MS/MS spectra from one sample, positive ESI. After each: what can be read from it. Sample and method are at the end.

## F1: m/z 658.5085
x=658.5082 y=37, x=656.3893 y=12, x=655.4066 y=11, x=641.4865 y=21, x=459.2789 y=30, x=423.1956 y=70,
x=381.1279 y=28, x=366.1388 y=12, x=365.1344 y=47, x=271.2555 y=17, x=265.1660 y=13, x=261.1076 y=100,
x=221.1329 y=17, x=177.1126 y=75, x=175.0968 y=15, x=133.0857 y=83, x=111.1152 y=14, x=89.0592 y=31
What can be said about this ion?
Ion C33H72NO11+, likely [M+NH4]+ of C33H68O11; structure open. It comes off at 7.3 min.

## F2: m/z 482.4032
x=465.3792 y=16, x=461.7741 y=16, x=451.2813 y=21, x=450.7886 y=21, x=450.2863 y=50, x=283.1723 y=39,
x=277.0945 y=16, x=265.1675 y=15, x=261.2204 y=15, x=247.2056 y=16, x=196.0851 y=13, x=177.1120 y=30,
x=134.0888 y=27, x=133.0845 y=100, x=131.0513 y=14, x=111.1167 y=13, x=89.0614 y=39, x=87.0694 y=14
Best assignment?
The ion is C25H56NO7+. This scan alone may not settle the call. Much of the strong signal is not assigned to this ion. It comes off at 7.5 min.

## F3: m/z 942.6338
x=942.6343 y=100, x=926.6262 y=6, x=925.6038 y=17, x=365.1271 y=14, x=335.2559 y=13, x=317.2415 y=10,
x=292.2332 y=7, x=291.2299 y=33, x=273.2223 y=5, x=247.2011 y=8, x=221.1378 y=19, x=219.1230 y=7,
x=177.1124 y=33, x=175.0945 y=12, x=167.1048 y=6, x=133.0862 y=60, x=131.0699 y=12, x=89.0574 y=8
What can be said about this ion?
Ion formula probably C47H92NO17+. It comes off at 7.2 min.
Assigned peaks: 942.6343 = precursor; 925.6038 = C47H89O17+; 365.1271 = C11H25O13+; 335.2559 = C21H35O3+; 291.2299 = C19H31O2+; 221.1378 = C10H21O5+; 219.1230 = C10H19O5+; 177.1124 = C8H17O4+; 133.0862 = C6H13O3+; 131.0699 = C6H11O3+

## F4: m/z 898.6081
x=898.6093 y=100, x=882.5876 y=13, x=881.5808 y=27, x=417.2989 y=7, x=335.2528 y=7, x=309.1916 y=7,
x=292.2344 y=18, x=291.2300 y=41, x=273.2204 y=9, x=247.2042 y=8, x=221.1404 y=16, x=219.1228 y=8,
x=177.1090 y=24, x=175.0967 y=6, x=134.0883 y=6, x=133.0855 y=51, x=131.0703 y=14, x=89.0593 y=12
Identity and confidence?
Ion formula probably C45H88NO16+. This scan alone may not settle the call. It comes off at 7.2 min.
Assigned peaks: 898.6093 = precursor; 881.5808 = C45H85O16+; 417.2989 = C26H41O4+; 309.1916 = C17H27NO4+•; 291.2300 = C19H31O2+; 273.2204 = C19H29O+; 247.2042 = C17H27O+; 221.1404 = C13H19NO2+•; 219.1228 = C10H19O5+; 175.0967 = C8H15O4+; 133.0855 = C6H13O3+; 131.0703 = C6H11O3+; 89.0593 = C4H9O2+

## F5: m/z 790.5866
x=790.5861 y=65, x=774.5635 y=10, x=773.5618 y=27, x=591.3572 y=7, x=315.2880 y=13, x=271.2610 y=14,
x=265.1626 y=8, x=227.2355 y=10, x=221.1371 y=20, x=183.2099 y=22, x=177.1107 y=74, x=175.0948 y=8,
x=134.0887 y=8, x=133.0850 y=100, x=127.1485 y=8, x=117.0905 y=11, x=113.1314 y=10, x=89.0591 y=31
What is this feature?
Ion formula probably C39H84NO14+. It comes off at 7.4 min.
Possible structures for C39H80O14 [M+NH4]+ (probability): CCCCCCCCCCCCCOCCOCCOCCOCCOCCOCCOCCOCCOCCOCCOCCOCCOCCO: 0.22; CC(C)CCCCCCCCCCOCCOCCOCCOCCOCCOCCOCCOCCOCCOCCOCCOCCOCCO: 0.04; not listed: 0.74
Assigned peaks: 790.5861 = precursor; 773.5618 = C39H81O14+; 591.3572 = C26H55O14+; 315.2880 = C19H39O3+; 271.2610 = C17H35O2+; 265.1626 = C12H25O6+; 227.2355 = C15H31O+; 221.1371 = C10H21O5+; 183.2099 = C13H27+; 177.1107 = C8H17O4+; 133.0850 = C6H13O3+; 127.1485 = C9H19+; 117.0905 = C6H13O2+; 113.1314 = C8H17+; 89.0591 = C4H9O2+

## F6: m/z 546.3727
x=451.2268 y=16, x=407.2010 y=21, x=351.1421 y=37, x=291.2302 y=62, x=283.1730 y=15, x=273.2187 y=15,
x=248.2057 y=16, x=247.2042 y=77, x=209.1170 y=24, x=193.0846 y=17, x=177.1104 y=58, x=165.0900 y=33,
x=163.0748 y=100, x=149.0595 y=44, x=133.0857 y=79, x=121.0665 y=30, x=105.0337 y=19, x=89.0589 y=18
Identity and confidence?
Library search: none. Formula candidates: C27H52N3O8+ (score 0.09, explains 75%). Small ions: 133.0857 C6H13O3+, 89.0589 C4H9O2+. Often a marker: 133.0857 (polyethylene glycol unit), 89.0589 (polyethylene glycol unit); isomers are possible. It comes off at 7.1 min.

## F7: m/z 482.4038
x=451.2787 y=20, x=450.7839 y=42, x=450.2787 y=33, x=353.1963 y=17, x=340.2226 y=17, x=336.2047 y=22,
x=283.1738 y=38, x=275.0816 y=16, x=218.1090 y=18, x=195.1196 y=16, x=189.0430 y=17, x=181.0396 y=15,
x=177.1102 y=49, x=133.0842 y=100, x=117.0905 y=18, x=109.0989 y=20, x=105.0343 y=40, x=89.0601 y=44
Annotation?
The ion is C25H56NO7+. This scan alone may not settle the call. Much of the strong signal is not assigned to this ion. It comes off at 7.5 min.

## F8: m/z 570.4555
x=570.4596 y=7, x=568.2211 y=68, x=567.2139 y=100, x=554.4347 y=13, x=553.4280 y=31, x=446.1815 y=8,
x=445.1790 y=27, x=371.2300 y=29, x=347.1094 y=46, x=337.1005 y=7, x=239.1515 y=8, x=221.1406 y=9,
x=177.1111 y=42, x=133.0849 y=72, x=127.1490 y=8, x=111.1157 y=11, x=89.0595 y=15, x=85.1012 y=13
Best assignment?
The ion is C29H64NO9+. It comes off at 7.4 min.

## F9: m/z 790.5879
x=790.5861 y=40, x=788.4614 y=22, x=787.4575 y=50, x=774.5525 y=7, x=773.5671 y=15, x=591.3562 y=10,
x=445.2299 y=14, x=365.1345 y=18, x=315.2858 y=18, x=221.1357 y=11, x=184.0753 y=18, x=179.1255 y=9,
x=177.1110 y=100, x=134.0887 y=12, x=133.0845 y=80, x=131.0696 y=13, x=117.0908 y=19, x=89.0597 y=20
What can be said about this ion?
Ion formula probably C39H84NO14+. This scan alone may not settle the call. It comes off at 7.2 min.

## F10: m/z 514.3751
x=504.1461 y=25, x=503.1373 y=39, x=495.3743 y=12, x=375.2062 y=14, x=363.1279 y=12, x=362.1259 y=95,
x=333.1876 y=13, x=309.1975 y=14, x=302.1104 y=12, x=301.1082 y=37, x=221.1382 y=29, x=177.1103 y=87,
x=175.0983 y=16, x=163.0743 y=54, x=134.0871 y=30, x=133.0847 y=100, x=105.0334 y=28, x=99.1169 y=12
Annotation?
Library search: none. No formula scored well. Small ions: 99.1169 C7H15+. It comes off at 7.3 min.

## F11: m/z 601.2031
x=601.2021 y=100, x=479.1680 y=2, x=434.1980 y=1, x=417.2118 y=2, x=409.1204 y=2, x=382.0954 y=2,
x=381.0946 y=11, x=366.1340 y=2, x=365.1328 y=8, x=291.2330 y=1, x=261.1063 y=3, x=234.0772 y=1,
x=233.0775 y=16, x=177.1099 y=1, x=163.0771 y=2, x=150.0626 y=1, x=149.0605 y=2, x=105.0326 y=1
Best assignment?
Ion formula probably C32H34NaO10+. This scan alone may not settle the call. It comes off at 7.4 min.
Assigned peaks: 601.2021 = precursor; 365.1328 = C29H17+; 233.0775 = C11H14NaO4+; 105.0326 = C7H5O+

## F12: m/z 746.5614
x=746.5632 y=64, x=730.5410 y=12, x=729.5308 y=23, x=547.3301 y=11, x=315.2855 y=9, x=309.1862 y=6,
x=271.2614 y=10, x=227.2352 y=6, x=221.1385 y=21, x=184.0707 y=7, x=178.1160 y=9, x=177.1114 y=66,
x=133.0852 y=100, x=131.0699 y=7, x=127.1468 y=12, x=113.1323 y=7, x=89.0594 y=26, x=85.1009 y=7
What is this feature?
Ion formula probably C37H80NO13+. It comes off at 7.4 min.
Possible structures for C37H76O13 [M+NH4]+ (probability): CCCCCCCCCCCCCOCCOCCOCCOCCOCCOCCOCCOCCOCCOCCOCCOCCO: 0.28; CC(C)CCCCCCCCCCOCCOCCOCCOCCOCCOCCOCCOCCOCCOCCOCCOCCO: 0.04; CCCCCCC(CCCCC)COCCOCCOCCOCCOCCOCCOCCOCCOCCOCCOCCOCCO: 0.03; not listed: 0.65
Assigned peaks: 746.5632 = precursor; 729.5308 = C37H77O13+; 547.3301 = C24H51O13+; 271.2614 = C17H35O2+; 227.2352 = C15H31O+; 221.1385 = C10H21O5+; 177.1114 = C8H17O4+; 133.0852 = C6H13O3+; 131.0699 = C6H11O3+; 127.1468 = C9H19+; 113.1323 = C8H17+; 89.0594 = C4H9O2+; 85.1009 = C6H13+

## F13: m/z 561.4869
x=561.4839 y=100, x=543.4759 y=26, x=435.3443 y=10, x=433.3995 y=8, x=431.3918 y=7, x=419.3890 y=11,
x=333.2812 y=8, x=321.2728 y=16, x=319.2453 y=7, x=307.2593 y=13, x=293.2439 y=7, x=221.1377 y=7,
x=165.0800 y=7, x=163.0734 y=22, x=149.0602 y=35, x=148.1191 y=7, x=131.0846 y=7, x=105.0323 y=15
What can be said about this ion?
Ion formula probably C36H65O4+. It comes off at 7.3 min.

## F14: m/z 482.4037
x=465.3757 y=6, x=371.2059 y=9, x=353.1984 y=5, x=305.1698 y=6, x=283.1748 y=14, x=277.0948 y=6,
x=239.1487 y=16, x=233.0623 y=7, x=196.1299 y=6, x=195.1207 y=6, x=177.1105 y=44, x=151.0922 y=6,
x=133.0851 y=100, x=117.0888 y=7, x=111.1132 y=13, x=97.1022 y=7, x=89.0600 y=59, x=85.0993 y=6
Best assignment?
Ion C25H56NO7+, likely [M+NH4]+ of C25H52O7; structure open. Likely class: Organooxygen compounds. This scan alone may not settle the call. It comes off at 7.5 min.
Possible structures for C25H52O7 [M+NH4]+ (probability): CCCCCCCCCCCCCOCCOCCOCCOCCOCCOCCO: 0.16; CC(C)CCCCCCCCCCOCCOCCOCCOCCOCCOCCO: 0.12; not listed: 0.72
Assigned peaks: 465.3757 = C25H53O7+; 283.1748 = C12H27O7+; 239.1487 = C10H23O6+

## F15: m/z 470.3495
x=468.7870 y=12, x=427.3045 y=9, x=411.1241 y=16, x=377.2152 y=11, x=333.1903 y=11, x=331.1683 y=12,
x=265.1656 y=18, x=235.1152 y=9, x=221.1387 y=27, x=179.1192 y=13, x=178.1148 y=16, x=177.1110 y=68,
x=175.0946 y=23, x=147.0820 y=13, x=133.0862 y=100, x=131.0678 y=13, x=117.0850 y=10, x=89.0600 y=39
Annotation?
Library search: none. No formula scored well. Small ions: 133.0862 C6H13O3+, 89.0600 C4H9O2+. Often a marker: 133.0862 (polyethylene glycol unit), 89.0600 (polyethylene glycol unit); isomers are possible. It comes off at 7.3 min.

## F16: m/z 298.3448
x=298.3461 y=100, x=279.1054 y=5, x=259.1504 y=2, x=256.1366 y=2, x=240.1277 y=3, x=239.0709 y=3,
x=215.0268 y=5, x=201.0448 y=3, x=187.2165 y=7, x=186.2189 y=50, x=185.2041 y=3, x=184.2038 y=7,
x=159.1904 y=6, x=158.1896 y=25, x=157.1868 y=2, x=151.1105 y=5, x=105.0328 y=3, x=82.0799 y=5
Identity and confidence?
The ion is C20H44N+. This scan alone may not settle the call. It comes off at 7.2 min.

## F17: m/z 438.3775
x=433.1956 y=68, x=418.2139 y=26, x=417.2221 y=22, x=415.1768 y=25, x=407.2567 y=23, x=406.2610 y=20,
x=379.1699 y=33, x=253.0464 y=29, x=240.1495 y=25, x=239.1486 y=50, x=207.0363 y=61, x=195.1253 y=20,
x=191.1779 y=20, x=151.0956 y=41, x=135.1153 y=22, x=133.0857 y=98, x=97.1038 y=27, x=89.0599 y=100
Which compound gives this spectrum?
Ion formula probably C23H52NO6+. This scan alone may not settle the call. Much of the strong signal is not assigned to this ion. It comes off at 7.5 min.

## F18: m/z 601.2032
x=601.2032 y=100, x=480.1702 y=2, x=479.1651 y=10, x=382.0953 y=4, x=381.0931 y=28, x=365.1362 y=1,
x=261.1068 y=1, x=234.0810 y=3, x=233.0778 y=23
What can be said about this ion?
Ion formula probably C32H34NaO10+. This scan alone may not settle the call. It comes off at 7.5 min.
Assigned peaks: 601.2032 = precursor; 479.1651 = C25H28NaO8+; 381.0931 = C19H18NaO7+; 233.0778 = C11H14NaO4+

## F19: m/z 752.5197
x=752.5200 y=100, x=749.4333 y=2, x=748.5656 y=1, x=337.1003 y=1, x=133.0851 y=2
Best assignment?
Ion formula probably C42H75NO8P+. This scan alone may not settle the call. It comes off at 7.5 min.

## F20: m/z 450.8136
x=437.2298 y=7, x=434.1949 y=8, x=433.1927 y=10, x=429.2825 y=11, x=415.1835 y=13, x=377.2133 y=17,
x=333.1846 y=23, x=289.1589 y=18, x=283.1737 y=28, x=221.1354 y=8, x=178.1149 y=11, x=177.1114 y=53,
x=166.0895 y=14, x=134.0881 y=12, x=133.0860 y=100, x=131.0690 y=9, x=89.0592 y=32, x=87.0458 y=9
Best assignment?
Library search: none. No formula scored well. Small ions: 133.0860 C6H13O3+, 89.0592 C4H9O2+. Often a marker: 133.0860 (polyethylene glycol unit), 89.0592 (polyethylene glycol unit); isomers are possible. It comes off at 7.5 min.

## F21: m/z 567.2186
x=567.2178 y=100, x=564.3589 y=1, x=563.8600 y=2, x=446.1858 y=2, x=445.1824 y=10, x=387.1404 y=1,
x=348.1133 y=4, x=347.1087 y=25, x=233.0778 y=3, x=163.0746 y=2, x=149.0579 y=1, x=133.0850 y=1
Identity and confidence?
Ion C29H36NaO10+, likely [M+Na]+ of C29H36O10; structure open. It comes off at 7.3 min.
Assigned peaks: 567.2178 = precursor; 387.1404 = C19H24NaO7+; 347.1087 = C16H20NaO7+; 233.0778 = C11H14NaO4+; 163.0746 = C10H11O2+; 133.0850 = C6H13O3+

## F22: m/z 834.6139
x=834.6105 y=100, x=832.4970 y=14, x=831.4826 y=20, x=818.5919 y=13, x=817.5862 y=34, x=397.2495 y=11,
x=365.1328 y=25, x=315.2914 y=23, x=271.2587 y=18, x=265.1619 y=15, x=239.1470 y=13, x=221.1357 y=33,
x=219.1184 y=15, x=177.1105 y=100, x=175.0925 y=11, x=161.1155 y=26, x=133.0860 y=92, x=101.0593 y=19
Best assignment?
Ion formula probably C41H88NO15+. This scan alone may not settle the call. It comes off at 7.2 min.

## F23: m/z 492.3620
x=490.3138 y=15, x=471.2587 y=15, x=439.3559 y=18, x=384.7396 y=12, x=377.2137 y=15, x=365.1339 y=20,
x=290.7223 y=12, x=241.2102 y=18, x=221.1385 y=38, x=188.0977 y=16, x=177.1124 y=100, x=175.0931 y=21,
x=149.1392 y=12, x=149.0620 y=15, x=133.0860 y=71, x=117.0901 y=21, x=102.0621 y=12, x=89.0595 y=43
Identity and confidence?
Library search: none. No formula scored well. Small ions: 149.1392 C5H17N4O+, 133.0860 C6H13O3+, 89.0595 C4H9O2+. Often a marker: 133.0860 (polyethylene glycol unit), 89.0595 (polyethylene glycol unit); isomers are possible. It comes off at 7.3 min.

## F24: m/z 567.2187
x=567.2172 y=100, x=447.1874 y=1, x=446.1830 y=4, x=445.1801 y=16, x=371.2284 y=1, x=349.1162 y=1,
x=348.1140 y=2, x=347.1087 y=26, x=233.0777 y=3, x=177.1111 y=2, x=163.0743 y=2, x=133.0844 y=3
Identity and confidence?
Ion C29H36NaO10+, likely [M+Na]+ of C29H36O10; structure open. It comes off at 7.3 min.
Assigned peaks: 567.2172 = precursor; 445.1801 = C22H30NaO8+; 347.1087 = C16H20NaO7+; 233.0777 = C11H14NaO4+; 177.1111 = C8H17O4+; 163.0743 = C10H11O2+

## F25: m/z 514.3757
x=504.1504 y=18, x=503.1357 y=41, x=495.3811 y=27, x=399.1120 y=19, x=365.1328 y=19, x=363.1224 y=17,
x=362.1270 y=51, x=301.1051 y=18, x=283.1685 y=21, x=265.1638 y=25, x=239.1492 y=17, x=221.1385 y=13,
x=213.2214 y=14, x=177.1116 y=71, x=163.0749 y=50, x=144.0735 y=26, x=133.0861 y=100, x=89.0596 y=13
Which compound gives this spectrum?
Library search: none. No formula scored well. Small ions: 133.0861 C6H13O3+, 89.0596 C4H9O2+. Often a marker: 133.0861 (polyethylene glycol unit); isomers are possible. It comes off at 7.3 min.

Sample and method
Organism: Homo sapiens
MS platform: maXis
Study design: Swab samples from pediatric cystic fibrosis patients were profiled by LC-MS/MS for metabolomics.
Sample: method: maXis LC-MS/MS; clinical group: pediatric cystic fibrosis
Data set: Pediatric CF samples
Keywords: Cystic fibrosis, pediatric
Repository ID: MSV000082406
